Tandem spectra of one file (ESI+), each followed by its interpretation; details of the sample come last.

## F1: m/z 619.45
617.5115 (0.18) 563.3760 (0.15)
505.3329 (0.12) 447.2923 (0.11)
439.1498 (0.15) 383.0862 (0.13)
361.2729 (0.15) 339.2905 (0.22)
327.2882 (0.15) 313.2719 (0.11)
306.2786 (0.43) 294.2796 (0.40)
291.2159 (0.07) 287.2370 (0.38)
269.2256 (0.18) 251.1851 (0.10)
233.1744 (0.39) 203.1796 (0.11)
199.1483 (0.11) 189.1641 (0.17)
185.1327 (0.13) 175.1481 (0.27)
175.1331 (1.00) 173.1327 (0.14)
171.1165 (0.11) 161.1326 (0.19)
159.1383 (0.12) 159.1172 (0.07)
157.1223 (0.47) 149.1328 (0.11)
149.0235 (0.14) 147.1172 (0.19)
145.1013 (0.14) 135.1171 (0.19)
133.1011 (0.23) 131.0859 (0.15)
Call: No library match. No confident formula. Small ions: 173.1327 C13H17+, 161.1326 C12H17+, 159.1383 C9H19O2+, 159.1172 C12H15+, 149.1328 C11H17+, 147.1172 C11H15+, 145.1013 C11H13+, 135.1171 C10H15+, 131.0859 C10H11+. It comes off at 3711 s.

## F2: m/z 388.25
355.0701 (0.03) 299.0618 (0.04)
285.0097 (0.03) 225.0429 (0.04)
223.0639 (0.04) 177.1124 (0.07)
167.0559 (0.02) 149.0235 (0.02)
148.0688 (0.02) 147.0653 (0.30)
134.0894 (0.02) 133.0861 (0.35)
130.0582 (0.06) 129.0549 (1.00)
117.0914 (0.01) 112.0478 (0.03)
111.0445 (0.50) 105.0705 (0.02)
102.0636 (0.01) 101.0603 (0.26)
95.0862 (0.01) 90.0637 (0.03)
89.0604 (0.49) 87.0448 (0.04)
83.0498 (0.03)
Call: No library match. No confident formula. Small ions: 129.0549 C6H9O3+, 111.0445 C6H7O2+, 101.0603 C5H9O2+, 89.0604 C4H9O2+. Possible markers: 89.0604 (polyethylene glycol unit). It comes off at 3712 s.

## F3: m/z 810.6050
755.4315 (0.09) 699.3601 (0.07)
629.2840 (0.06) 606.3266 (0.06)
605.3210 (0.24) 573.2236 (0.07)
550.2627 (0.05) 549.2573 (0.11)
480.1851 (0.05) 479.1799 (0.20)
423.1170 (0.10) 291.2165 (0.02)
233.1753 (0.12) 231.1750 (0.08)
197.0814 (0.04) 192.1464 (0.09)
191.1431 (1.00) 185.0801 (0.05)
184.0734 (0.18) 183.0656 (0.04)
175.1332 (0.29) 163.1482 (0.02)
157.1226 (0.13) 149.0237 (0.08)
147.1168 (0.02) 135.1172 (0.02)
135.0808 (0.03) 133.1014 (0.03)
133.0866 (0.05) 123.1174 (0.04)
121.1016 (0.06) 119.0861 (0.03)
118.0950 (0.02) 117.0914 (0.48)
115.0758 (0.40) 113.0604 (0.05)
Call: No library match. No confident formula. Small ions: 157.1226 C9H17O2+, 121.1016 C9H13+, 117.0914 C6H13O2+, 115.0758 C6H11O2+, 113.0604 C6H9O2+. It comes off at 3712 s.

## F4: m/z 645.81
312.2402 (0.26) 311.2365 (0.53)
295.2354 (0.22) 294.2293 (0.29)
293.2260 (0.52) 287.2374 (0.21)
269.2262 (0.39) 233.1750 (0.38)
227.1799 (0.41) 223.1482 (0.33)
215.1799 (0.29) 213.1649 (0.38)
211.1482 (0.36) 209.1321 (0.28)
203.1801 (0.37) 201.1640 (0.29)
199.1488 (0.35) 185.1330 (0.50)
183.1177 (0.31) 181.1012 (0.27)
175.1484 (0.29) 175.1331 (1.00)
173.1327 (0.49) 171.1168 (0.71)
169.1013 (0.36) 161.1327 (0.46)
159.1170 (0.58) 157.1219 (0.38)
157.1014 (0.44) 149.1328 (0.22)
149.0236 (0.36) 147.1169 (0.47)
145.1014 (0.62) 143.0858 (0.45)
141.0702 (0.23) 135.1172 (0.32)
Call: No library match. No confident formula. Small ions: 173.1327 C13H17+, 169.1013 C13H13+, 161.1327 C12H17+, 159.1170 C12H15+, 157.1014 C12H13+, 149.1328 C11H17+, 147.1169 C11H15+, 145.1014 C11H13+, 143.0858 C11H11+, 141.0702 C11H9+, 135.1172 C10H15+. It comes off at 3712 s.

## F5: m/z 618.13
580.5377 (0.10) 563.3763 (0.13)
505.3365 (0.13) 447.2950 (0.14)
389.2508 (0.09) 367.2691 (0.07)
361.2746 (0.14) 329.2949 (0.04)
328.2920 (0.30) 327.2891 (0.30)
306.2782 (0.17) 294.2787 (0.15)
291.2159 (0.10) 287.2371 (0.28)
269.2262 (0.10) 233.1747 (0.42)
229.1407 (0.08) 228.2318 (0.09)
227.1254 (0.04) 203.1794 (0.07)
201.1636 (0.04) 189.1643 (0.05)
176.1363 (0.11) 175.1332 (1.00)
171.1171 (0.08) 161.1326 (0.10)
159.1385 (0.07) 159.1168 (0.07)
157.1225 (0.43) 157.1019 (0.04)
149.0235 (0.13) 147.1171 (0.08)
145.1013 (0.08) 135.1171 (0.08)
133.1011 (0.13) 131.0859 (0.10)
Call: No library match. No confident formula. Small ions: 171.1171 C13H15+, 161.1326 C12H17+, 159.1385 C9H19O2+, 147.1171 C11H15+, 145.1013 C11H13+, 135.1171 C10H15+, 131.0859 C10H11+. It comes off at 3712 s.

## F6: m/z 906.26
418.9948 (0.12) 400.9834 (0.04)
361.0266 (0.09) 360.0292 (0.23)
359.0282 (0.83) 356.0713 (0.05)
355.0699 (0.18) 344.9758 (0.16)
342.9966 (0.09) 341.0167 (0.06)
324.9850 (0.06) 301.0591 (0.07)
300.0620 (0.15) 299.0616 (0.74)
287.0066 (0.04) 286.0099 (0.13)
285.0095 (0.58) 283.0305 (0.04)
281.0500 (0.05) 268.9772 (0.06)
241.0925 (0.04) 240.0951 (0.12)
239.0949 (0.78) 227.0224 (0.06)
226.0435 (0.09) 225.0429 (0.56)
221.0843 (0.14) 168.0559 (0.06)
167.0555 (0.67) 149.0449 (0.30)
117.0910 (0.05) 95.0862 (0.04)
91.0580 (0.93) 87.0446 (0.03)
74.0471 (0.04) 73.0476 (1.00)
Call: Likely siloxane background ion. It comes off at 3714 s.

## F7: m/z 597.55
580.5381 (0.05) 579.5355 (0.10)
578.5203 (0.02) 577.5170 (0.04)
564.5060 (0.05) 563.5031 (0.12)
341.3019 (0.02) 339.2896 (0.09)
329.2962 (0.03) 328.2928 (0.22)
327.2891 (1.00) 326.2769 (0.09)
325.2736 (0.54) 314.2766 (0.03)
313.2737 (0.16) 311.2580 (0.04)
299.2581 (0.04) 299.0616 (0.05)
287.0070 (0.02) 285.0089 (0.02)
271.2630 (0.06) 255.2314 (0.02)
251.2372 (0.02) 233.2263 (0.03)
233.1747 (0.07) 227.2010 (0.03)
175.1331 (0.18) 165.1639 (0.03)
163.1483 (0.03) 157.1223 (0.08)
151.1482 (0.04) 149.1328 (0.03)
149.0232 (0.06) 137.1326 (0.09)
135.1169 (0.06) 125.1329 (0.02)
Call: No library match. No confident formula. Small ions: 137.1326 C10H17+, 135.1169 C10H15+. It comes off at 3715 s.

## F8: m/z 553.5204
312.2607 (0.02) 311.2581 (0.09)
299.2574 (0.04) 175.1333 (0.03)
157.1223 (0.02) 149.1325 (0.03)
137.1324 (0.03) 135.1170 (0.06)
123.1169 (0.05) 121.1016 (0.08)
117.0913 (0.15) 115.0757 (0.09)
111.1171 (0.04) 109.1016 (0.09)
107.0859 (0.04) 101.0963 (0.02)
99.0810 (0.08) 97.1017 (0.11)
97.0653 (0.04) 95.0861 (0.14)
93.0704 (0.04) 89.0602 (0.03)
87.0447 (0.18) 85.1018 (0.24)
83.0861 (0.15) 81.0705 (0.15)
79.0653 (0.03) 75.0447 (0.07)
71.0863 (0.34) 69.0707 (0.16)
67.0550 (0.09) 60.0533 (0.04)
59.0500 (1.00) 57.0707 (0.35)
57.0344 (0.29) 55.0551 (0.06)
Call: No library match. No confident formula. Small ions: 135.1170 C10H15+, 121.1016 C9H13+, 117.0913 C6H13O2+, 115.0757 C6H11O2+, 109.1016 C8H13+, 99.0810 C6H11O+, 97.1017 C7H13+, 95.0861 C7H11+, 87.0447 C4H7O2+, 85.1018 C6H13+, 83.0861 C6H11+, 81.0705 C6H9+, 75.0447 C3H7O2+, 71.0863 C5H11+, 69.0707 C5H9+, 67.0550 C5H7+, 59.0500 C3H7O+. It comes off at 3716 s.

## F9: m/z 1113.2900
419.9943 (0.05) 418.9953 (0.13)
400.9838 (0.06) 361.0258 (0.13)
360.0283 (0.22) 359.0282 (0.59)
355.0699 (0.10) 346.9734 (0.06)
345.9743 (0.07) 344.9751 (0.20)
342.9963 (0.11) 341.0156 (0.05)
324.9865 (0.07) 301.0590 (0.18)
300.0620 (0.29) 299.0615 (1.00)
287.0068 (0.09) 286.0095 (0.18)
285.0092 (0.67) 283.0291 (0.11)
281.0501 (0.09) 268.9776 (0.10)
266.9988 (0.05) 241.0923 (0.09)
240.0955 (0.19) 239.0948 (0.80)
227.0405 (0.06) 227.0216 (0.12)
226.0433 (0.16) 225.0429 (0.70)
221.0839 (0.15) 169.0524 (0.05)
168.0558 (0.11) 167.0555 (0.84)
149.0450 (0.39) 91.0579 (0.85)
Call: Likely siloxane background ion. It comes off at 3717 s.

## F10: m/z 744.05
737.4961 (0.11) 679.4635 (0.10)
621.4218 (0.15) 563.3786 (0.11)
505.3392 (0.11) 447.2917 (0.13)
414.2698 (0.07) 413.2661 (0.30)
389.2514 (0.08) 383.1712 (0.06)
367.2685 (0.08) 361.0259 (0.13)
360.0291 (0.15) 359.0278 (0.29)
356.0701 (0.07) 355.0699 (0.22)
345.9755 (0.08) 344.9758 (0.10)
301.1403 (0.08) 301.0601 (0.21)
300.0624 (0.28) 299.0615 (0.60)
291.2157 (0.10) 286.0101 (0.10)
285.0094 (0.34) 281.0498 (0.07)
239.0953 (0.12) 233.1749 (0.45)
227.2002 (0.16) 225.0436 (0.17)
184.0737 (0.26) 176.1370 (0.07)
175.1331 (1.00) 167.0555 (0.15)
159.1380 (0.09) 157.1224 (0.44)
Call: Likely siloxane background ion. A better scan would help confirm this. It comes off at 3718 s.

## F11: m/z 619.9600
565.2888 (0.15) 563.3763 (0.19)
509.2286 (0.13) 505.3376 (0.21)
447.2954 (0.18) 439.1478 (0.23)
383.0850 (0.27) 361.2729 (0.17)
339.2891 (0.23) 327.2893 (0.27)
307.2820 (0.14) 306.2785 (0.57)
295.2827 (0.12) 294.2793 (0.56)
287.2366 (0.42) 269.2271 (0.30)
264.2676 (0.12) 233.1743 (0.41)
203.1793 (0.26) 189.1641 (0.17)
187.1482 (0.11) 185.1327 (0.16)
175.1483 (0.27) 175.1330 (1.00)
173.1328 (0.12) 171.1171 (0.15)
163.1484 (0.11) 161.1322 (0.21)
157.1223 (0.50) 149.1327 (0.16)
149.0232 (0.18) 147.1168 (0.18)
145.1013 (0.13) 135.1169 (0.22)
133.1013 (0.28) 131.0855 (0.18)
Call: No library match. No confident formula. Small ions: 173.1328 C13H17+, 171.1171 C13H15+, 163.1484 C12H19+, 149.1327 C11H17+, 145.1013 C11H13+, 135.1169 C10H15+. It comes off at 3720 s.

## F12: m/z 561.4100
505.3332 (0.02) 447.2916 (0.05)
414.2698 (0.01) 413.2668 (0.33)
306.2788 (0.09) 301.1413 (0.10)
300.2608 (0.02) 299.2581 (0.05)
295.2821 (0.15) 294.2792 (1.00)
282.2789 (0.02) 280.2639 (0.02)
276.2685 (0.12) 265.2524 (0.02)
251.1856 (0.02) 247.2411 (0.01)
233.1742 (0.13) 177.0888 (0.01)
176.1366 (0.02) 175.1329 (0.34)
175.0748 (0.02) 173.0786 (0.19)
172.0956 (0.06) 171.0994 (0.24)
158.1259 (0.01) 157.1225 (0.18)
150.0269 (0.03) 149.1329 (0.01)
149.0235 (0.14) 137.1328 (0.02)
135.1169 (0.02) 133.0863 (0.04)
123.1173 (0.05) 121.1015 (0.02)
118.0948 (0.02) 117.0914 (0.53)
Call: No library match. No confident formula. Small ions: 123.1173 C9H15+, 117.0914 C6H13O2+. It comes off at 3720 s.

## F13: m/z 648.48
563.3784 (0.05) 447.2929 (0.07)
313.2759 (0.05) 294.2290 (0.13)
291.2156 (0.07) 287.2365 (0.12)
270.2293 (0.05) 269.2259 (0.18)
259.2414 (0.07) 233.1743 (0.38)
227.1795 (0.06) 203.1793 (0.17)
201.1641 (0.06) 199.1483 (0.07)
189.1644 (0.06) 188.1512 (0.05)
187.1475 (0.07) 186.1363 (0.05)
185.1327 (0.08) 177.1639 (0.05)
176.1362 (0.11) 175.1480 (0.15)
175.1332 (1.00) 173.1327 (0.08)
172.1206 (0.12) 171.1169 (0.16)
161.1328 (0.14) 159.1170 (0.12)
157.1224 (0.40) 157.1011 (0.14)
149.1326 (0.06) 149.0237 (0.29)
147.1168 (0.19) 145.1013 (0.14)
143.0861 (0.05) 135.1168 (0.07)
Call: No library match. No confident formula. Small ions: 173.1327 C13H17+, 161.1328 C12H17+, 159.1170 C12H15+, 149.1326 C11H17+, 145.1013 C11H13+, 143.0861 C11H11+, 135.1168 C10H15+. It comes off at 3722 s.

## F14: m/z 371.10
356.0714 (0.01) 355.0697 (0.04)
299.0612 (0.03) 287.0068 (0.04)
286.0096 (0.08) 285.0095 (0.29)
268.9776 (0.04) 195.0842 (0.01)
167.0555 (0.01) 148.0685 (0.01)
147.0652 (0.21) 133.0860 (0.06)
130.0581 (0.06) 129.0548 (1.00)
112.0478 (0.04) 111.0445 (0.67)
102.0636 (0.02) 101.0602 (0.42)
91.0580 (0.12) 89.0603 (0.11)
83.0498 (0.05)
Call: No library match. No confident formula. Small ions: 129.0548 C6H9O3+, 111.0445 C6H7O2+, 101.0602 C5H9O2+, 89.0603 C4H9O2+. It comes off at 3723 s.

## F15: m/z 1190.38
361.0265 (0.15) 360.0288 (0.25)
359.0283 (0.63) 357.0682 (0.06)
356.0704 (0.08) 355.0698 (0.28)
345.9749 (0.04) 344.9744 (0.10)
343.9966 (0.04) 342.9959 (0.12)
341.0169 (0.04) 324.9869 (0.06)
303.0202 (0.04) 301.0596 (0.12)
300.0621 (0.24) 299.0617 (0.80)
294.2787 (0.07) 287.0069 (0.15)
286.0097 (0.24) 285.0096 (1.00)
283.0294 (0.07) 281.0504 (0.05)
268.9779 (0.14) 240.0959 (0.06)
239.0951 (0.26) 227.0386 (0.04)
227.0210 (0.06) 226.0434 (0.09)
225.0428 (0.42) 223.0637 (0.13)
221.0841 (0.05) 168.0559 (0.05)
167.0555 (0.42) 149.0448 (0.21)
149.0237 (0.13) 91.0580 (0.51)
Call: Likely siloxane background ion. It comes off at 3723 s.

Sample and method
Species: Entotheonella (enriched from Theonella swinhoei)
MS platform: Q Exactive
Study: Theonella swinhoei (yellow chemotype) and Entotheonella enriched cell fractions
